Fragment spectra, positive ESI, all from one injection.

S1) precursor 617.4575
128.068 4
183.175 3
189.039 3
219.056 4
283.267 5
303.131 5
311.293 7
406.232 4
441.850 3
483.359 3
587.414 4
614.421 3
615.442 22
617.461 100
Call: Ion formula probably C32H66NaO9+. This ion alone may not settle the call. Retention time: 7.9 min.

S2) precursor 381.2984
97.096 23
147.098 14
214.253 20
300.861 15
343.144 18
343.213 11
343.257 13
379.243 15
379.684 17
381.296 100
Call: Ion formula probably C21H42NaO4+. This ion alone may not settle the call. Much of the strong signal is not assigned to this ion. Retention time: 7.8 min.

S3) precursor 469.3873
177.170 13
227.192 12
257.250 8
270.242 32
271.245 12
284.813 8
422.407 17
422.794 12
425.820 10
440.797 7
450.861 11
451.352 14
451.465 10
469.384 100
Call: Ion formula C26H54NaO5+; adduct and structure open. This ion alone may not settle the call. Retention time: 8.6 min.

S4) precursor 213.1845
141.127 15 C9H17O+ loss of C4H8O
159.139 12 C9H19O2+ loss of C4H6
160.144 10
197.101 10
213.187 100 C13H25O2+ (precursor)
Call: C13H25O2+; most likely C13H24O2 as [M+H]+. No structure assigned. Confidence 0.78. Retention time: 8.1 min.
Chance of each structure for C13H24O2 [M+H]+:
- 0.07 but-3-enyl nonanoate, C=CCCOC(=O)CCCCCCCC
- 0.03 [(E)-but-2-en-2-yl] nonanoate, CC=C(C)OC(=O)CCCCCCCC
- 0.90 other

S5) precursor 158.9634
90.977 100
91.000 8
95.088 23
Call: Reads as salt cluster ion (C2H2O4Na3+). This scan alone may not settle the call. Confidence 0.94. Retention time: 9.9 min.

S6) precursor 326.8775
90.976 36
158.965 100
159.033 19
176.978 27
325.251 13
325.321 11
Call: Reads as salt cluster ion (C2H6O6Cl2Na4K+). This scan alone may not settle the call. Confidence 0.94. Retention time: 9.6 min.

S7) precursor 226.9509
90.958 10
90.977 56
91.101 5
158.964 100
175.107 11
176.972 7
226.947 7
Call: Reads as salt cluster ion (C3HO4F3Na3+). This scan alone may not settle the call. Confidence 0.95. Retention time: 9.6 min.

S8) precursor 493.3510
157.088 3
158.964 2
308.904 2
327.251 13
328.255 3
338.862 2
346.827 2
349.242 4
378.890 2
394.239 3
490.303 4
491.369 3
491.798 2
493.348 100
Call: Ion formula probably C27H50NaO6+. Retention time: 8.7 min.

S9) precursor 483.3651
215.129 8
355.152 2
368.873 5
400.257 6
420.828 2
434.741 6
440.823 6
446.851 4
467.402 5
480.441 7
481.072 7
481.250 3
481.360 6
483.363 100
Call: Ion formula probably C26H52NaO6+. This ion alone may not settle the call. Retention time: 8.2 min.

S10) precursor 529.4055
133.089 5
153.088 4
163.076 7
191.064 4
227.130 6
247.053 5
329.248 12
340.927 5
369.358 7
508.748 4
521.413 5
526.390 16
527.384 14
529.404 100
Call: Ion formula probably C28H58NaO7+. This ion alone may not settle the call. Retention time: 7.8 min.

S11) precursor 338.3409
95.087 5 C7H11+
109.100 3 C8H13+
125.131 3 C9H17+
142.118 3
149.135 4
177.160 3
198.191 3
219.224 2
237.225 2
254.241 4
303.306 12 C22H39+ loss of H2O + NH3
321.314 19 C22H41O+ loss of NH3
322.312 3 C21H40NO+ loss of CH4
338.342 100 C22H44NO+ (precursor)
Call: Probably FA 22:1 amide, C22H43NO, as [M+H]+. Confidence 0.75. Retention time: 8.4 min.

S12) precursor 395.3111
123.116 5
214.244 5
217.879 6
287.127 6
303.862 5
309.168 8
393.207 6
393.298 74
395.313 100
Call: Ion formula probably C24H43O4+. This scan alone may not settle the call. Retention time: 8.1 min.

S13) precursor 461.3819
311.293 100 C20H39O2+ loss of C6H14O4
311.354 5
312.299 29
327.856 5
393.107 5
461.388 13 C26H53O6+ (precursor)
Call: C26H53O6+; most likely C26H52O6 as [M+H]+. No structure assigned. Likely class: Fatty Acyls. This scan alone may not settle the call. Confidence 0.91. Retention time: 8.2 min.
Chance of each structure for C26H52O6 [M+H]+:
- 0.41 2-[2-[2-(2-hydroxyethoxy)ethoxy]ethoxy]ethyl octadecanoate, CCCCCCCCCCCCCCCCCC(=O)OCCOCCOCCOCCO
- 0.59 other

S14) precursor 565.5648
133.083 12
173.073 6
173.110 7
281.296 14 C18H37N2+
282.278 30 C18H36NO+
285.250 6
299.305 12 C18H39N2O+
301.168 6
309.323 6
310.312 58 C20H40NO+
311.311 7
498.796 8
516.372 6
565.565 100 C36H73N2O2+ (precursor)
Call: Likely N-[2-(hexadecanoylamino)ethyl]octadecanamide, CCCCCCCCCCCCCCCCCC(=O)NCCNC(=O)CCCCCCCCCCCCCCC or a close isomer (C36H72N2O2, [M+H]+). This scan alone may not settle the call. Confidence 0.72. Retention time: 8.7 min.
Chance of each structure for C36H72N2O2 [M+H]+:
- 0.72 N-[2-(hexadecanoylamino)ethyl]octadecanamide, CCCCCCCCCCCCCCCCCC(=O)NCCNC(=O)CCCCCCCCCCCCCCC
- 0.28 other

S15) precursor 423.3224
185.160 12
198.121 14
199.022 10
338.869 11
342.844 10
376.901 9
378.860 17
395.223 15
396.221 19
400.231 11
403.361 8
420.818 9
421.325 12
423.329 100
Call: Ion formula probably C27H44NaO2+. This ion alone may not settle the call. Much of the strong signal is not assigned to this ion. Retention time: 8.1 min.

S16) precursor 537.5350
281.292 12 C18H37N2+
282.278 100 C18H36NO+
283.280 33
299.303 17 C18H39N2O+
300.312 6
535.455 5
537.533 44 C34H69N2O2+ (precursor)
Call: Tentatively N-[2-(hexadecanoylamino)ethyl]hexadecanamide, CCCCCCCCCCCCCCCC(=O)NCCNC(=O)CCCCCCCCCCCCCCC or a related isomer (C34H68N2O2, [M+H]+). Likely class: Fatty Acyls. Confidence 0.67. Retention time: 8.9 min.
Chance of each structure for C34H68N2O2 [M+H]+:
- 0.67 N-[2-(hexadecanoylamino)ethyl]hexadecanamide, CCCCCCCCCCCCCCCC(=O)NCCNC(=O)CCCCCCCCCCCCCCC
- 0.33 other

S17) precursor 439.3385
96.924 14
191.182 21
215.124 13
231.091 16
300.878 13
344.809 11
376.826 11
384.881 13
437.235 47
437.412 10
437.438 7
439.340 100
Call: Ion formula probably C24H48NaO5+. This ion alone may not settle the call. Retention time: 8.3 min.

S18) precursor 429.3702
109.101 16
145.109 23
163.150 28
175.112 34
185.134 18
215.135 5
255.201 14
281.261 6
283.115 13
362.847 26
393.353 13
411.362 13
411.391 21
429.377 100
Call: Ion formula probably C29H49O2+. This scan alone may not settle the call. Retention time: 8.6 min.

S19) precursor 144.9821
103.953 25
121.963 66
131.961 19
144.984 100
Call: Likely inorganic or metal-containing ion. Confidence 0.80. Retention time: 8.8 min.

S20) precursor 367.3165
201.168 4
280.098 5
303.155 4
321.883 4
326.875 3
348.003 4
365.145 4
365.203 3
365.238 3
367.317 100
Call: Ion formula probably C21H44NaO3+. This ion alone may not settle the call. Retention time: 8.2 min.

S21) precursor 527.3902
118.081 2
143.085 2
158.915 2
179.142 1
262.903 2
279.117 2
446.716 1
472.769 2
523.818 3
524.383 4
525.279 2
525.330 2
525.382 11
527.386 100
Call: Ion formula C28H56NaO7+; adduct and structure open. This ion alone may not settle the call. Retention time: 8.2 min.

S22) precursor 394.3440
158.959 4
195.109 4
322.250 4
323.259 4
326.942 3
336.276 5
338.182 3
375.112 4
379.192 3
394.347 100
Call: Ion formula probably C28H44N+. This scan alone may not settle the call. Retention time: 9.0 min.

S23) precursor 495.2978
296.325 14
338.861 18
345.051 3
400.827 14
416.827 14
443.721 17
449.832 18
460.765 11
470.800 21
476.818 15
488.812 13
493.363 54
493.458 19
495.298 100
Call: Ion formula C29H45NaO3P+; adduct and structure open. This ion alone may not settle the call. Much of the strong signal is not assigned to this ion. Retention time: 8.4 min.

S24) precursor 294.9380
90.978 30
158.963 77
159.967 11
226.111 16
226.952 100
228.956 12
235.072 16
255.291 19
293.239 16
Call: Reads as salt cluster ion (C4O4F6Na3+). Confidence 0.97. Retention time: 9.9 min.

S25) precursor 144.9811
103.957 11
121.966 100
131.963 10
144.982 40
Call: Likely inorganic or metal-containing ion. Confidence 0.80. Retention time: 9.3 min.

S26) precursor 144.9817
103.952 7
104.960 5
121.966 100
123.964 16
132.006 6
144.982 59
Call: Likely inorganic or metal-containing ion. Confidence 0.80. Retention time: 9.9 min.

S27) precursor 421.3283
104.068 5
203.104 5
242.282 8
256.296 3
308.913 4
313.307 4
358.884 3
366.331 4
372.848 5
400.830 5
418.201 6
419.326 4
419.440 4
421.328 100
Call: Ion formula probably C24H46NaO4+. This ion alone may not settle the call. Retention time: 8.3 min.

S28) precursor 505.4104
133.099 14
177.116 13
215.118 14
249.161 8
302.832 10
311.292 100 C20H39O2+ loss of C8H18O5
312.298 20
313.292 9
420.834 12
421.813 8
438.846 8
461.211 9
469.788 7
502.395 11
Call: Ion formula probably C28H57O7+. This ion alone may not settle the call. Confidence 0.88. Retention time: 8.2 min.

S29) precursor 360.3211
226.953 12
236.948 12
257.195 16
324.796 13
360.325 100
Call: Ion formula probably C22H43NNaO+. This ion alone may not settle the call. Retention time: 8.4 min.

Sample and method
Organism: Homo sapiens
Acquired on: maXis
Clinical group: healthy
Extract: ethanol-water 1:1
Material: facial skin swab
Method: C18 reverse phase, ESI positive, maXis
Title: Shiseido skin samples
